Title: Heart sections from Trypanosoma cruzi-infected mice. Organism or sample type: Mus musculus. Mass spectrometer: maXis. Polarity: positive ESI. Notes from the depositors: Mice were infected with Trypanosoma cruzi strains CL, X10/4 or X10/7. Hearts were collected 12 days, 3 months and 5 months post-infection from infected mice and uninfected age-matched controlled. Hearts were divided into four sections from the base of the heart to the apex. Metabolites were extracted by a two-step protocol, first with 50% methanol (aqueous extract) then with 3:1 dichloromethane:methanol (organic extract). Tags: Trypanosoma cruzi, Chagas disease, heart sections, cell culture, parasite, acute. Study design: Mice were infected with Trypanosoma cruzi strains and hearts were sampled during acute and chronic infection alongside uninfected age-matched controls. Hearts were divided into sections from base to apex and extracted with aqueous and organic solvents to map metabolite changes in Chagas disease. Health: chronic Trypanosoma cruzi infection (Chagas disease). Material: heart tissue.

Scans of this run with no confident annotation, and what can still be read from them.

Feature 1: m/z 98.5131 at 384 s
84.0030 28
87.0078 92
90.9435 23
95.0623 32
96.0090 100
Unassigned.

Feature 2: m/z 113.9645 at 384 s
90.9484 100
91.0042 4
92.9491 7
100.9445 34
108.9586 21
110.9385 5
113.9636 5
Reads as iron adduct ion (FeC2H4NO+). Estimated probability 0.96.

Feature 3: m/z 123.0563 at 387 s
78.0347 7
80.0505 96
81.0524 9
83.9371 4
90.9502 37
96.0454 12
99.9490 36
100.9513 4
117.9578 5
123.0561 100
[M+H]+ of C6H6N2O, probably Nicotinamide, NC(=O)c1cccnc1. A better scan would help confirm this. Estimated probability 0.82.
Possible structures for C6H6N2O [M+H]+ (probability): Nicotinamide, NC(=O)c1cccnc1, p=0.82; not listed, p=0.18
Assigned peaks: 78.0347 = C5H4N+; 80.0505 = C5H6N+; 96.0454 = C5H6NO+; 123.0561 = precursor

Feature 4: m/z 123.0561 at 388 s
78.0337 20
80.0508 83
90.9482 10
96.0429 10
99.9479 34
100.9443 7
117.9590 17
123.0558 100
[M+H]+ of C6H6N2O, probably Nicotinamide, NC(=O)c1cccnc1. Likely class: Pyridines and derivatives. A better scan would help confirm this. Estimated probability 0.85.
Possible structures for C6H6N2O [M+H]+ (probability): Nicotinamide, NC(=O)c1cccnc1, p=0.85; not listed, p=0.15
Assigned peaks: 78.0337 = C5H4N+; 80.0508 = C5H6N+; 123.0558 = precursor

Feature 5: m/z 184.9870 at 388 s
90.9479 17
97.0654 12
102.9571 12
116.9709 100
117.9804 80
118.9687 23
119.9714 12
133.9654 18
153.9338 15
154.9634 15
Reads as inorganic or metal-containing ion. A better scan would help confirm this. Estimated probability 0.70.

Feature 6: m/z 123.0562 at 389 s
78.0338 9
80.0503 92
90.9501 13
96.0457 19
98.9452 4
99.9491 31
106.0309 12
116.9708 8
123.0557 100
[M+H]+ of C6H6N2O, probably Nicotinamide, NC(=O)c1cccnc1. A better scan would help confirm this. Estimated probability 0.76.
Possible structures for C6H6N2O [M+H]+ (probability): Nicotinamide, NC(=O)c1cccnc1, p=0.76; not listed, p=0.24
Assigned peaks: 78.0338 = C5H4N+; 80.0503 = C5H6N+; 96.0457 = C5H6NO+; 123.0557 = precursor

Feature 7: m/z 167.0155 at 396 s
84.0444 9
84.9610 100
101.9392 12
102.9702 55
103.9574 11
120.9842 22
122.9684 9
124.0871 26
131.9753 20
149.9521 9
Reads as inorganic or metal-containing ion. Estimated probability 0.80.

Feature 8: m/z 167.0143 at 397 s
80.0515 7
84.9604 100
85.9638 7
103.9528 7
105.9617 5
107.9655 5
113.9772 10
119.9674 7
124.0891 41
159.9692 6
Reads as calcium adduct ion (CaC5H7N2O2+). A better scan would help confirm this. Estimated probability 0.63.

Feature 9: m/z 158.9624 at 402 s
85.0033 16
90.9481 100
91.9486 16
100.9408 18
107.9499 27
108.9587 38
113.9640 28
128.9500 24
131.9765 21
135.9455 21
Reads as inorganic or metal-containing ion. Estimated probability 0.80.

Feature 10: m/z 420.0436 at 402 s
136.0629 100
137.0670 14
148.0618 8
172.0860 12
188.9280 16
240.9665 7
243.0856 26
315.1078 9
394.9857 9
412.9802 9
No annotation.

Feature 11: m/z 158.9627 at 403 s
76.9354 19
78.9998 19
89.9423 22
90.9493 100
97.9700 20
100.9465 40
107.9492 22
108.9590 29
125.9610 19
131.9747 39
Reads as inorganic or metal-containing ion. A better scan would help confirm this. Estimated probability 0.78.

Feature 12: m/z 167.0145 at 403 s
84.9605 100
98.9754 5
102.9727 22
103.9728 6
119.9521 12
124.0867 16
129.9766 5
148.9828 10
Reads as inorganic or metal-containing ion. Estimated probability 0.80.

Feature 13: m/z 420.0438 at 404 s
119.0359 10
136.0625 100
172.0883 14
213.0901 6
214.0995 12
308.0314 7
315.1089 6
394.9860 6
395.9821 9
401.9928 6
Not annotated.

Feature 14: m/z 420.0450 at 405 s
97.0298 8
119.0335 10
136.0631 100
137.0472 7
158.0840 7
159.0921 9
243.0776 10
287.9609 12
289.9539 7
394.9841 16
Small ions: 97.0298 C5H5O2+.

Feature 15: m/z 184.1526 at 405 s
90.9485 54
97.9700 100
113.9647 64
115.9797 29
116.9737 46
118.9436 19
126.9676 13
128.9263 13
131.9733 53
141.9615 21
Reads as inorganic or metal-containing ion. Estimated probability 0.80.
